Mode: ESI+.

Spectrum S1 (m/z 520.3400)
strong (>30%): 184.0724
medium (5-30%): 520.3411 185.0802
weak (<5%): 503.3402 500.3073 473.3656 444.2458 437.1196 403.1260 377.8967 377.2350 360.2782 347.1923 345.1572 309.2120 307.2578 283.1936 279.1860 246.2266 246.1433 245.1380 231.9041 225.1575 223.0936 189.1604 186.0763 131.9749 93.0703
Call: Tentatively the lipid LPC 18:2 (C26H50NO7P, [M+H]+). Estimated probability 0.58. RT 5.6 min.
Peak formulas, by exact mass: 520.3411: precursor | 185.0802: C9H13O4+ | 184.0724: C5H15NO4P+

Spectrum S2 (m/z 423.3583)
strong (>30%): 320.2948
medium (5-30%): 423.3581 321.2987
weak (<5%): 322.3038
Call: Tentatively CCCCCC=CCC=CCCCCCCCC(=O)NCCC[N+](C)(C)CC(=O)[O-] or a related isomer (C25H46N2O3, [M+H]+). Estimated probability 0.55. RT 5.7 min.
Peak formulas, by exact mass: 423.3581: precursor | 320.2948: C21H38NO+
Ranked candidates for C25H46N2O3 [M+H]+: CCCCCC=CCC=CCCCCCCCC(=O)NCCC[N+](C)(C)CC(=O)[O-] (55%) | something else (45%)

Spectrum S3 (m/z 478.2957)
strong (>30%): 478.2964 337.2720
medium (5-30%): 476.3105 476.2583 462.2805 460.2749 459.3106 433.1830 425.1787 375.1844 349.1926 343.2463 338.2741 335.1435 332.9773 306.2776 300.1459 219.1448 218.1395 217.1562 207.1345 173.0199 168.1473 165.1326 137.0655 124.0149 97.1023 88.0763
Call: Tentatively the lipid LPE 18:2 (C23H44NO7P, [M+H]+). A better scan would help confirm this. Estimated probability 0.65. RT 5.7 min.
Peak formulas, by exact mass: 478.2964: precursor | 349.1926: C20H30O3P+ | 337.2720: C21H37O3+ | 306.2776: C20H36NO+ | 218.1395: C10H20NO4+ | 173.0199: C3H10O6P+ | 124.0149: C2H7NO3P+ | 97.1023: C7H13+ | 88.0763: C4H10NO+

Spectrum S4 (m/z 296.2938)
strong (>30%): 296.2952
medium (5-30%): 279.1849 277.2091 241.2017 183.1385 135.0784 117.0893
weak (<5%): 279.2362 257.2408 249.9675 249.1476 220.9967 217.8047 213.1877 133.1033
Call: Tentative composition C19H38NO+. A better scan would help confirm this. RT 5.8 min.

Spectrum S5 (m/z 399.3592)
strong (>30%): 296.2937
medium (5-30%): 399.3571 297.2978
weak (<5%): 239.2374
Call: Likely pendecamaine, CCCCCCCCCCCCCCCC(=O)NCCC[N+](C)(C)CC(=O)[O-] or a close isomer (C23H46N2O3, [M+H]+). Estimated probability 0.81. RT 5.9 min.
Peak formulas, by exact mass: 399.3571: precursor | 296.2937: C19H38NO+
Ranked candidates for C23H46N2O3 [M+H]+: pendecamaine, CCCCCCCCCCCCCCCC(=O)NCCC[N+](C)(C)CC(=O)[O-] (81%) | something else (19%)

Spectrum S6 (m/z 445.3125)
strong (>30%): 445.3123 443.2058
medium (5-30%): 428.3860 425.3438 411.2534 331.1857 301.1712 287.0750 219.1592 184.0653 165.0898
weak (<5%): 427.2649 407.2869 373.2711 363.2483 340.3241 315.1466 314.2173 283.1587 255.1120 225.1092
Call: Tentative composition C22H46NaO7+. Another ion of the same compound would help confirm this. RT 5.9 min.

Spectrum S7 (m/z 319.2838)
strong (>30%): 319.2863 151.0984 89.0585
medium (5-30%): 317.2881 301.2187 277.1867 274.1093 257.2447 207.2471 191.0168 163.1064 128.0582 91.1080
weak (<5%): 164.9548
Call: Tentative composition C18H39O4+. RT 5.9 min.

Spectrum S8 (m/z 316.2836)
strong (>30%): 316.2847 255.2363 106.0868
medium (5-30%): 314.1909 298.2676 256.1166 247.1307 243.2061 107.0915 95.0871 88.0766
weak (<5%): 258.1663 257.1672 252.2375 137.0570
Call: Tentative composition C18H38NO3+. A better scan would help confirm this. Estimated probability 0.83. RT 5.9 min.
Peak formulas, by exact mass: 316.2847: precursor | 106.0868: C4H12NO2+ | 88.0766: C4H10NO+

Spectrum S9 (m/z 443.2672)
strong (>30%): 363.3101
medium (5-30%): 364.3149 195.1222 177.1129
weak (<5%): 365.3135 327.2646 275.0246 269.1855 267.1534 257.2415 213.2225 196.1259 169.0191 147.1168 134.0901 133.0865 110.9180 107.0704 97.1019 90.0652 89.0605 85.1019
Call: Likely CCCCCCCCCCCCOCCOCCOCCOCCOS(=O)(=O)O or a close isomer (C20H42O8S, [M+H]+). Estimated probability 0.75. RT 6.0 min.
Peak formulas, by exact mass: 363.3101: C20H43O5+ | 195.1222: C8H19O5+ | 177.1129: C8H17O4+
Ranked candidates for C20H42O8S [M+H]+: CCCCCCCCCCCCOCCOCCOCCOCCOS(=O)(=O)O (75%) | something else (25%)

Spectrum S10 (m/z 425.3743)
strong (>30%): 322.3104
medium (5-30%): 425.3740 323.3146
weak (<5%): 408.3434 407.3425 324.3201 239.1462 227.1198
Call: Tentatively CCCCCCCCC=CCCCCCCCC(=O)NCCC[N+](C)(C)CC(=O)[O-] or a related isomer (C25H48N2O3, [M+H]+). Estimated probability 0.69. RT 6.0 min.
Peak formulas, by exact mass: 425.3740: precursor | 322.3104: C21H40NO+
Ranked candidates for C25H48N2O3 [M+H]+: CCCCCCCCC=CCCCCCCCC(=O)NCCC[N+](C)(C)CC(=O)[O-] (69%) | something else (31%)

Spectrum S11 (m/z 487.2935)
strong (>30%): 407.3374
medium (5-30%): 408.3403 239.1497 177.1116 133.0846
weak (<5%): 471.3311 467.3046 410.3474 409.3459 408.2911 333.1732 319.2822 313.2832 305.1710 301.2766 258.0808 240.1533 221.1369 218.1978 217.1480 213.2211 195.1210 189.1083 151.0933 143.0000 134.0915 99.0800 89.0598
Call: Likely C12-alkyl-5-ethoxy-sulfate, CCCCCCCCCCCCOCCOCCOCCOCCOCCOS(=O)(=O)O or a close isomer (C22H46O9S, [M+H]+). Estimated probability 0.74. RT 6.0 min.
Peak formulas, by exact mass: 407.3374: C22H47O6+ | 239.1497: C10H23O6+ | 177.1116: C8H17O4+ | 133.0846: C6H13O3+ | 89.0598: C4H9O2+
Ranked candidates for C22H46O9S [M+H]+: C12-alkyl-5-ethoxy-sulfate, CCCCCCCCCCCCOCCOCCOCCOCCOCCOS(=O)(=O)O (74%) | something else (26%)

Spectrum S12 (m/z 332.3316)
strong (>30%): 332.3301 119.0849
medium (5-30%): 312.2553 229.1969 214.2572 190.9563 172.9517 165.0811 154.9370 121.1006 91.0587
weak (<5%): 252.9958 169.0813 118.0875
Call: Tentative composition C23H42N+. RT 6.1 min.

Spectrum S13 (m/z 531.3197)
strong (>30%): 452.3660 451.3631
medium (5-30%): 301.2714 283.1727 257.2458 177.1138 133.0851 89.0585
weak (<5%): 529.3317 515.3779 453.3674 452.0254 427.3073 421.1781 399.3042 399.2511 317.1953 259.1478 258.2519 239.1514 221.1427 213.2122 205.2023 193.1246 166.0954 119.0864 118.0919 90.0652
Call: Likely formula C24H50O10S ([M+H]+, ion C24H51O10S+). Estimated probability 0.75. RT 6.1 min.
Peak formulas, by exact mass: 451.3631: C24H51O7+ | 301.2714: C18H37O3+ | 257.2458: C16H33O2+ | 133.0851: C6H13O3+ | 89.0585: C4H9O2+
Ranked candidates for C24H50O10S [M+H]+: CCCCCCCCCCCCOCCOCCOCCOCCOCCOCCOS(=O)(=O)O (46%) | something else (54%)

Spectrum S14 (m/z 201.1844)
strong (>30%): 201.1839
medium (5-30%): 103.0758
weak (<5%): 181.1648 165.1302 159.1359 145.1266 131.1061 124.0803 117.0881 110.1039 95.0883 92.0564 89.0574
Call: The ion is C12H25O2+. A better scan would help confirm this. RT 6.3 min.

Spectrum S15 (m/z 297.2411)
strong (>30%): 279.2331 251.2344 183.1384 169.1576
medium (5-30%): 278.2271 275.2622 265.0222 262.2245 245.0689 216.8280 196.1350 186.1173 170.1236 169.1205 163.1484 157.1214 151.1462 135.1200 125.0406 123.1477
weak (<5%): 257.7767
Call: Likely formula C18H32O3 ([M+H]+, ion C18H33O3+). Estimated probability 0.86. RT 6.4 min.
Peak formulas, by exact mass: 279.2331: C18H31O2+ | 183.1384: C11H19O2+ | 169.1576: C11H21O+ | 163.1484: C12H19+ | 157.1214: C9H17O2+

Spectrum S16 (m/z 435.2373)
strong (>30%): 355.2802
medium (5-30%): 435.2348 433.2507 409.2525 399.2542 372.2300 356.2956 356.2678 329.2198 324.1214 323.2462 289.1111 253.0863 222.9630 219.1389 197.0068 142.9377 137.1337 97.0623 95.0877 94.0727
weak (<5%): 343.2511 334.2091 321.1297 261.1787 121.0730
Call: Tentatively 2-[2-(2-tridecoxyethoxy)ethoxy]ethyl hydrogen sulfate, CCCCCCCCCCCCCOCCOCCOCCOS(=O)(=O)O or a related isomer (C19H40O7S, [M+Na]+). Estimated probability 0.68. RT 6.4 min.
Peak formulas, by exact mass: 435.2348: precursor | 355.2802: C19H40NaO4+ | 219.1389: C14H19O2+ | 97.0623: C4H10NaO+
Ranked candidates for C19H40O7S [M+Na]+: 2-[2-(2-tridecoxyethoxy)ethoxy]ethyl hydrogen sulfate, CCCCCCCCCCCCCOCCOCCOCCOS(=O)(=O)O (68%) | something else (32%)

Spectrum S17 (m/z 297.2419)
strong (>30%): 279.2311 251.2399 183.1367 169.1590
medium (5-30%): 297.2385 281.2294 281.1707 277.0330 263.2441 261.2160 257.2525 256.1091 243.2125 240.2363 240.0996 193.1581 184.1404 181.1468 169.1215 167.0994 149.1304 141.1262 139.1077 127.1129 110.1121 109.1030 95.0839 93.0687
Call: Likely formula C18H32O3 ([M+H]+, ion C18H33O3+). A better scan would help confirm this. Estimated probability 0.74. RT 6.4 min.
Peak formulas, by exact mass: 279.2311: C18H31O2+ | 193.1581: C13H21O+ | 183.1367: C11H19O2+ | 169.1590: C11H21O+ | 169.1215: C10H17O2+ | 141.1262: C9H17O+ | 93.0687: C7H9+

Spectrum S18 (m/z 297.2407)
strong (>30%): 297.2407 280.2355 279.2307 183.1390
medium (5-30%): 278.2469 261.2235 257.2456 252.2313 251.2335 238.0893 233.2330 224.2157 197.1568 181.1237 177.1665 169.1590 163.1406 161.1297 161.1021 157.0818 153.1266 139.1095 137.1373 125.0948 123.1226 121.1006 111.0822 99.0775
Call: Tentative composition C18H33O3+. Estimated probability 0.68. RT 6.4 min.
Peak formulas, by exact mass: 297.2407: precursor | 279.2307: C18H31O2+ | 183.1390: C11H19O2+ | 169.1590: C11H21O+ | 153.1266: C10H17O+ | 125.0948: C8H13O+ | 121.1006: C9H13+

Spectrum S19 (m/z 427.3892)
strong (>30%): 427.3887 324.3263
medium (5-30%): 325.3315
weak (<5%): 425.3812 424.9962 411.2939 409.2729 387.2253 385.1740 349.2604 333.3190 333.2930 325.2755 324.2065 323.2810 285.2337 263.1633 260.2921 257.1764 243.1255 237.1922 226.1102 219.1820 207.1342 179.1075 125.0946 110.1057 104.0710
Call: Tentatively carboxymethyl-dimethyl-[3-(octadecanoylamino)propyl]azanium, CCCCCCCCCCCCCCCCCC(=O)NCCC[N+](C)(C)CC(=O)[O-] or a related isomer (C25H50N2O3, [M+H]+). Estimated probability 0.58. RT 6.4 min.
Peak formulas, by exact mass: 427.3887: precursor | 324.3263: C21H42NO+
Ranked candidates for C25H50N2O3 [M+H]+: carboxymethyl-dimethyl-[3-(octadecanoylamino)propyl]azanium, CCCCCCCCCCCCCCCCCC(=O)NCCC[N+](C)(C)CC(=O)[O-] (58%) | CC(C)CCCCCCCCCCCCCCC(=O)NCCC[N+](C)(C)CC(=O)[O-] (4%) | something else (38%)

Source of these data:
Sample origin: Homo sapiens
Acquired on: maXis
Preparation in this study: Skin swabs extracted and analysed by untargeted LC-MS/MS on a maXis QTOF instrument.
Study design: Skin swabs from people with psoriasis and healthy volunteers were sampled at several body sites (leg, arm, back, hand) to map skin molecules. The design compares psoriasis with healthy skin and includes swab blanks, buffer blanks and QC mixes.
Sample: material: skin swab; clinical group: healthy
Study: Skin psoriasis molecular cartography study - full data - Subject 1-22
